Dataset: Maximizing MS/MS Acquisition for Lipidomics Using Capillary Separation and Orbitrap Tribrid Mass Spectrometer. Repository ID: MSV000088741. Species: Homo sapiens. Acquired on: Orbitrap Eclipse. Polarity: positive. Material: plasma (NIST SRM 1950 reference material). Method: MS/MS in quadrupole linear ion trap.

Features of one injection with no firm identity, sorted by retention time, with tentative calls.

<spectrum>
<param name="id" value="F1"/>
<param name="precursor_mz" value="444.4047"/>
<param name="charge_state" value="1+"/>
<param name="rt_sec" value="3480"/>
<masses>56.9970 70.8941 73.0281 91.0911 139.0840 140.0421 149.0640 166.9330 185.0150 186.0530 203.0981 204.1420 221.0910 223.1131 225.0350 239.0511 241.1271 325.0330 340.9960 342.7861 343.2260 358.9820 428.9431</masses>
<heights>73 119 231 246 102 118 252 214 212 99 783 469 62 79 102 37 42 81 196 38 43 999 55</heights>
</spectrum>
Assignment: Best ion formula, uncertain: C26H54NO4+. Some main peaks are unassigned, so the spectrum may be mixed.

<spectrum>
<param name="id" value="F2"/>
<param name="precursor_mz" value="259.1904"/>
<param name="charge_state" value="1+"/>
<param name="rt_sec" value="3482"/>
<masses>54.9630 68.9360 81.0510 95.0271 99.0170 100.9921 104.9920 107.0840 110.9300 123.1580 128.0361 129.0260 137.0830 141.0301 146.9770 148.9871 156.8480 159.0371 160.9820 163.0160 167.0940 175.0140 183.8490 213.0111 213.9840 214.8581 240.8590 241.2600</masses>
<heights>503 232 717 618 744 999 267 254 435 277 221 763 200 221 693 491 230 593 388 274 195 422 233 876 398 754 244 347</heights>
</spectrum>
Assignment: Best ion formula, uncertain: C14H27O4+. Some main peaks are unassigned, so the spectrum may be mixed.

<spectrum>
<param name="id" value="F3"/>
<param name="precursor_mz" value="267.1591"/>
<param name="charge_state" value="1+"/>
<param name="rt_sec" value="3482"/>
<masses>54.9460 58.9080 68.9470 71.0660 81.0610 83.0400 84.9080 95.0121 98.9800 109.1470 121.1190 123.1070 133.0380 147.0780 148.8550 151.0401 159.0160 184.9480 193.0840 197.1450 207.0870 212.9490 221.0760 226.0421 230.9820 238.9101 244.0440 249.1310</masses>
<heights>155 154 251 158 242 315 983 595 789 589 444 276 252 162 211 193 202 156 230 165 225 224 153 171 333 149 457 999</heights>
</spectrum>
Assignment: Best ion formula, uncertain: C15H23O4+. Some main peaks are unassigned, so the spectrum may be mixed.

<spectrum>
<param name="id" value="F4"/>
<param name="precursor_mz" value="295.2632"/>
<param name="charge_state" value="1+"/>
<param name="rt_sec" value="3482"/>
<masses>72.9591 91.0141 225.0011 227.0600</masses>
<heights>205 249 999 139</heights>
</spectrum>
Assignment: Reads as siloxane background ion. This scan alone may not settle the call.

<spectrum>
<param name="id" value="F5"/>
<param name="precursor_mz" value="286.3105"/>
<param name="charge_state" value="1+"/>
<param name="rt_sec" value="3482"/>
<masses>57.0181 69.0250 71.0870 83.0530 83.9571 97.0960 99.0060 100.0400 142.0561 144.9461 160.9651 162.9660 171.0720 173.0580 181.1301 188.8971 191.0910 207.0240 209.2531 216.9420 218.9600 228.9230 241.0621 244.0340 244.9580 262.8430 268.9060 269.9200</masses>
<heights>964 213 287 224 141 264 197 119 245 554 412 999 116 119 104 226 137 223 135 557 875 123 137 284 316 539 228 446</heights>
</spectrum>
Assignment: Best ion formula, uncertain: C18H40NO+. Some main peaks are unassigned, so the spectrum may be mixed.

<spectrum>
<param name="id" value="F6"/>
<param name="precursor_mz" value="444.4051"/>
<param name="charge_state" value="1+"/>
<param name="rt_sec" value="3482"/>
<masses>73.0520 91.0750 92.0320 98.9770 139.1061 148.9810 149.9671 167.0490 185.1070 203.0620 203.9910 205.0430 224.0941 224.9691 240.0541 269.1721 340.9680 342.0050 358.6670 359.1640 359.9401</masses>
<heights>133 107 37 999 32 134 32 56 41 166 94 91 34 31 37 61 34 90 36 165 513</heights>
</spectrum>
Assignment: Best ion formula, uncertain: C26H54NO4+. Some main peaks are unassigned, so the spectrum may be mixed.

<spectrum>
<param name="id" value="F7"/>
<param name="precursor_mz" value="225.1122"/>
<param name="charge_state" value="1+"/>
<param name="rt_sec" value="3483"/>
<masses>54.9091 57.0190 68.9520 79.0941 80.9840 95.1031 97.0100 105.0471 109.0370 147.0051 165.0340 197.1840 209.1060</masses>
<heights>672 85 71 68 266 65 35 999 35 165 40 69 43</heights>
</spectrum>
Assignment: The ion is C12H17O4+. This scan alone may not settle the call.

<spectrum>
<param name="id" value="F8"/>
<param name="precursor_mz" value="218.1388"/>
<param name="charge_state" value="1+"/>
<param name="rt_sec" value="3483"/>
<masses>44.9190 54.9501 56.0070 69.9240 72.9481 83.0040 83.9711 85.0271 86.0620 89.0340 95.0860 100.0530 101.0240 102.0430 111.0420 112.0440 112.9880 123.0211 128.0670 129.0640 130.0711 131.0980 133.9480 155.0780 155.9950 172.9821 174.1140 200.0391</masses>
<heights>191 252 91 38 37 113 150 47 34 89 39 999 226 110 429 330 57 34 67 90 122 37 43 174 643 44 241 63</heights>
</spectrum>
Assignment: Best ion formula, uncertain: C10H20NO4+. Some main peaks are unassigned, so the spectrum may be mixed.

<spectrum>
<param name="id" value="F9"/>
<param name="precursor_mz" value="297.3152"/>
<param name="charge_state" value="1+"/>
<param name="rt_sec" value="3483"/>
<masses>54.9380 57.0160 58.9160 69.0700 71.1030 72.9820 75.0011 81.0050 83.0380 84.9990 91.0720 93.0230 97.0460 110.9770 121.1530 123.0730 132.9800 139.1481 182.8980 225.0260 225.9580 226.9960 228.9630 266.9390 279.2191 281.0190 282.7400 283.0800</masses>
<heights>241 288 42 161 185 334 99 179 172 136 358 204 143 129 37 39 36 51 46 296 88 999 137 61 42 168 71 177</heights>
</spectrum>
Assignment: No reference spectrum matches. No formula scored well.

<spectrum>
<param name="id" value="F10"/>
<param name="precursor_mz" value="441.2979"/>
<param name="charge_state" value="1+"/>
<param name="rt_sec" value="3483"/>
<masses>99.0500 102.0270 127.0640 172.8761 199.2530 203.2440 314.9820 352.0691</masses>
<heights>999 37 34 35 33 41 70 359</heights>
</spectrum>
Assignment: Best ion formula, uncertain: C26H42NaO4+. Another ion of the same compound would help confirm this. Some main peaks are unassigned, so the spectrum may be mixed.

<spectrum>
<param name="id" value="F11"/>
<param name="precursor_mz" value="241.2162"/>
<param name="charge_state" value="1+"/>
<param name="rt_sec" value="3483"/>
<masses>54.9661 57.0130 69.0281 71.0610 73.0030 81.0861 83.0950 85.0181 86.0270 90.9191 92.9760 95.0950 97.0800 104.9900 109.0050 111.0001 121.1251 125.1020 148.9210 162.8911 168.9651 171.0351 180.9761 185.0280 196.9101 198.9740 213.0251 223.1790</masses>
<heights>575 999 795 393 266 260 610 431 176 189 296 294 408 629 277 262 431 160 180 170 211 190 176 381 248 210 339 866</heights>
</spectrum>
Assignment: Best ion formula, uncertain: C15H29O2+. Some main peaks are unassigned, so the spectrum may be mixed.

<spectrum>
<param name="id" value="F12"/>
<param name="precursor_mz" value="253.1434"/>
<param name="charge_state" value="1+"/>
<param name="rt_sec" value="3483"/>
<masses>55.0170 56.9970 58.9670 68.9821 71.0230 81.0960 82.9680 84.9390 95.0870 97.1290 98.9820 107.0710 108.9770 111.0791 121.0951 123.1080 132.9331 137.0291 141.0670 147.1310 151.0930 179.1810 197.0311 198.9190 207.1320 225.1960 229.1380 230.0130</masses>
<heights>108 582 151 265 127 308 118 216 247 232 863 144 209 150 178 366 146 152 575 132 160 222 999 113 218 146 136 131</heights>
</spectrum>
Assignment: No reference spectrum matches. No formula scored well.

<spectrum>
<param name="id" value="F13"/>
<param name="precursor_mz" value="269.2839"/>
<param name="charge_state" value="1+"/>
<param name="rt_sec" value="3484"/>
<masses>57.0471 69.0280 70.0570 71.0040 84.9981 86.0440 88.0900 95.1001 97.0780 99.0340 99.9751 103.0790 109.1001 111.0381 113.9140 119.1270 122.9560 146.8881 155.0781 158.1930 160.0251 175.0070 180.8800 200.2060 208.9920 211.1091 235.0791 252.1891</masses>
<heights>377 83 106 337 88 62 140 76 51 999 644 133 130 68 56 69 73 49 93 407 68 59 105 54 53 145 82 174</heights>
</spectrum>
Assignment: Best ion formula, uncertain: C18H37O+. Some main peaks are unassigned, so the spectrum may be mixed.

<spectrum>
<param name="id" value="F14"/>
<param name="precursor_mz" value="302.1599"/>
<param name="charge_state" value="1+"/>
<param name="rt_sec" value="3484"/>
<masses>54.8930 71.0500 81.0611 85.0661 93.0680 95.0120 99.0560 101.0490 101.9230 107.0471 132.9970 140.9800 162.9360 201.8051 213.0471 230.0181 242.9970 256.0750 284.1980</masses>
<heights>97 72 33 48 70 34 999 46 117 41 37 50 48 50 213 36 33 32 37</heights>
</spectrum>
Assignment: The ion is C14H24NO6+. This scan alone may not settle the call. Some main peaks are unassigned, so the spectrum may be mixed.

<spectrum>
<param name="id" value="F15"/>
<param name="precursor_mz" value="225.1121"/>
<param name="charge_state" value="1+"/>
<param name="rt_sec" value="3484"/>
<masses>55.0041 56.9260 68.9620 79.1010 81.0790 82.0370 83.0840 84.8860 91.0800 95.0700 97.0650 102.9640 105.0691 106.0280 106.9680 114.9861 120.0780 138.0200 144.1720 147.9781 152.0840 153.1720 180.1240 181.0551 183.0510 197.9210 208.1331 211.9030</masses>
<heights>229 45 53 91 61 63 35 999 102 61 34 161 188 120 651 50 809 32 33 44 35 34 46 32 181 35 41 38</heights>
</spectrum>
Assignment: The ion is C12H17O4+. This scan alone may not settle the call. Some main peaks are unassigned, so the spectrum may be mixed.
